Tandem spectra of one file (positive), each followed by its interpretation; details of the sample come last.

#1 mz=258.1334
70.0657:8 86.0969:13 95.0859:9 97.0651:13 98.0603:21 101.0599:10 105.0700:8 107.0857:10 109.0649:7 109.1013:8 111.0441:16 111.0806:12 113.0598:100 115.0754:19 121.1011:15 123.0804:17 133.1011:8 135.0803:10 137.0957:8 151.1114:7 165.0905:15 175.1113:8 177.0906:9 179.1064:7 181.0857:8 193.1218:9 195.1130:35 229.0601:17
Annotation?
Low-mass fragments fit 121.1011 C9H13+, 115.0754 C6H11O2+, 113.0598 C6H9O2+, 111.0806 C7H11O+, 111.0441 C6H7O2+, 98.0603 C5H8NO+, 97.0651 C6H9O+, 86.0969 C5H12N+. tR 666 s.

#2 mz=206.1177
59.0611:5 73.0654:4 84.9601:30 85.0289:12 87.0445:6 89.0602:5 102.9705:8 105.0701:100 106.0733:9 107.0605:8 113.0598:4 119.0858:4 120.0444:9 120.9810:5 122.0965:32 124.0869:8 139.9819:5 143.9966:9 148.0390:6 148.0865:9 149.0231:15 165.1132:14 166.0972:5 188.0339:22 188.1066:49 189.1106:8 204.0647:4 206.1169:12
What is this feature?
Low-mass fragments fit 166.0972 C8H12N3O+, 122.0965 C8H12N+, 105.0701 C8H9+, 87.0445 C4H7O2+, 85.0289 C4H5O2+. tR 667 s.

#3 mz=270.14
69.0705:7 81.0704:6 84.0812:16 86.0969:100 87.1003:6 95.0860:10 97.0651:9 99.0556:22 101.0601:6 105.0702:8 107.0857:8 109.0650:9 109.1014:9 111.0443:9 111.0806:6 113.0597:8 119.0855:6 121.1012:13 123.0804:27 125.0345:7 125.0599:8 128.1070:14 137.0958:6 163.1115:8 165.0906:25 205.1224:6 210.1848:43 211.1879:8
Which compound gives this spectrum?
Low-mass fragments fit 99.0556 C4H7N2O+, 69.0705 C5H9+. tR 667 s.

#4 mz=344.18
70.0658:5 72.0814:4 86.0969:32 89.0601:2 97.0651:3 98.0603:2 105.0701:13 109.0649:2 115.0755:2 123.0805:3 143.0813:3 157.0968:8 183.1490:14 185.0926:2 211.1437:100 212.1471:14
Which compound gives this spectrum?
Low-mass fragments fit 105.0701 C8H9+, 86.0969 C5H12N+. Commonly read as 86.0969 (leucine or isoleucine immonium), though other structures fit. tR 668 s.

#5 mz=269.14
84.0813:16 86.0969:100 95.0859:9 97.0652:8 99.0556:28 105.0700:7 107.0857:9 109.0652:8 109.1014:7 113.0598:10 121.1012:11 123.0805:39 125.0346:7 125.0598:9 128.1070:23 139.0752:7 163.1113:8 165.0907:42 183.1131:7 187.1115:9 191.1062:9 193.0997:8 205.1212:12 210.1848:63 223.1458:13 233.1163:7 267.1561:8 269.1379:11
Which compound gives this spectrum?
Low-mass fragments fit 125.0598 C7H9O2+, 123.0805 C8H11O+, 121.1012 C9H13+, 113.0598 C6H9O2+, 107.0857 C8H11+, 99.0556 C4H7N2O+, 86.0969 C5H12N+, 84.0813 C5H10N+. Commonly read as 86.0969 (leucine or isoleucine immonium), 84.0813 (lysine or pipecolate immonium), though other structures fit. tR 668 s.

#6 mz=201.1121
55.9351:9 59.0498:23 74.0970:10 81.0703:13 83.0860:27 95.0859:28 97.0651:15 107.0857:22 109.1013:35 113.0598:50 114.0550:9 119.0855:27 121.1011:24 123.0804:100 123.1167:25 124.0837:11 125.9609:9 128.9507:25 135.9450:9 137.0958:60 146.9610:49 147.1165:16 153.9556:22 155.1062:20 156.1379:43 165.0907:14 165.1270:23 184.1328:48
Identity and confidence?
Low-mass fragments fit 123.1167 C9H15+, 121.1011 C9H13+, 113.0598 C6H9O2+, 109.1013 C8H13+, 107.0857 C8H11+, 95.0859 C7H11+, 83.0860 C6H11+, 59.0498 C3H7O+. tR 670 s.

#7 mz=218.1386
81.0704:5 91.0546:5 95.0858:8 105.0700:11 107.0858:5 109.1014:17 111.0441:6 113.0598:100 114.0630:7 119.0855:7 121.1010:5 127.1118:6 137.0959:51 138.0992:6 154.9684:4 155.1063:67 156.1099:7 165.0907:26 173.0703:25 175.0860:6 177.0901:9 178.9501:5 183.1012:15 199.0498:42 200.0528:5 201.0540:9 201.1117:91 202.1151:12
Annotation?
Low-mass fragments fit 127.1118 C8H15O+, 113.0598 C6H9O2+, 109.1014 C8H13+, 95.0858 C7H11+. tR 670 s.

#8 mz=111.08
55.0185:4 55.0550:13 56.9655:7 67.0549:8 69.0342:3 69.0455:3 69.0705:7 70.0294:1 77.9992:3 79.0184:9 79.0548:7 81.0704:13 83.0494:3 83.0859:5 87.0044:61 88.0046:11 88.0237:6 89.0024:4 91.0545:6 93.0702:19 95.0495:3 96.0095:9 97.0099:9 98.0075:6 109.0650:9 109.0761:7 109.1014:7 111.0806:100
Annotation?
Low-mass fragments fit 109.0650 C7H9O+, 93.0702 C7H9+, 83.0859 C6H11+, 81.0704 C6H9+, 79.0548 C6H7+, 69.0705 C5H9+, 67.0549 C5H7+, 55.0550 C4H7+. tR 671 s.

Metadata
Organism or sample type: Nostoc punctiforme
MS platform: Q Exactive
Preparation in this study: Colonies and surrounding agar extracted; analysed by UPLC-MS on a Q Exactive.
Study design: Nostoc punctiforme wild type and a pks2 knockout mutant were grown on nitrogen-replete (BG11) and nitrogen-free (BG110) agar. Colonies and surrounding agar were extracted to compare metabolite profiles between mutant and wild type.
Genotype: wild type
Strain: ATCC 29133 (PCC 73102)
Medium: BG110 agar (no nitrogen)
Extract: colony and surrounding agar
Dataset: Nostoc punctiforme ATCC 29133
